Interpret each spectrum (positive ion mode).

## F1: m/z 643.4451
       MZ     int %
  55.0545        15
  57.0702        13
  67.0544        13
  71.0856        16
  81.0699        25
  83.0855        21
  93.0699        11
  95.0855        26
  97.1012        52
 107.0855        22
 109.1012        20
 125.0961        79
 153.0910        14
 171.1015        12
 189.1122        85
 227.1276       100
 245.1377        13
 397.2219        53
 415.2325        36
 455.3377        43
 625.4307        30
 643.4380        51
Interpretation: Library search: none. No confident formula. Low-mass fragments fit 171.1015 C9H15O3+, 109.1012 C8H13+, 107.0855 C8H11+, 97.1012 C7H13+, 95.0855 C7H11+, 93.0699 C7H9+, 83.0855 C6H11+, 81.0699 C6H9+, 71.0856 C5H11+, 67.0544 C5H7+, 57.0702 C4H9+, 55.0545 C4H7+. Observed at 8.6 min.

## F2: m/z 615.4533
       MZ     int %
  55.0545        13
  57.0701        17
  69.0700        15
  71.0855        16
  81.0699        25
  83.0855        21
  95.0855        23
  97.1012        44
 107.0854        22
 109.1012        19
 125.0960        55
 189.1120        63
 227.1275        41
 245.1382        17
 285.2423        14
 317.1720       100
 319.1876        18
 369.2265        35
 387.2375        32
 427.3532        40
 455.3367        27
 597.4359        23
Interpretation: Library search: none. No confident formula. Low-mass fragments fit 109.1012 C8H13+, 107.0854 C8H11+, 97.1012 C7H13+, 95.0855 C7H11+, 83.0855 C6H11+, 81.0699 C6H9+, 71.0855 C5H11+, 69.0700 C5H9+, 57.0701 C4H9+, 55.0545 C4H7+. Observed at 8.6 min.

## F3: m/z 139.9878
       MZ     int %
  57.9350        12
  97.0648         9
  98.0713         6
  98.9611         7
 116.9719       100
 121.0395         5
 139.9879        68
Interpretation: Probably not a sample metabolite as such: nickel adduct ion, NiC4H6N2+. Observed at 8.7 min.

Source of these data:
MS platform: Q Exactive
Run type: blank
Method: C18 positive ESI Q Exactive Plus
Project: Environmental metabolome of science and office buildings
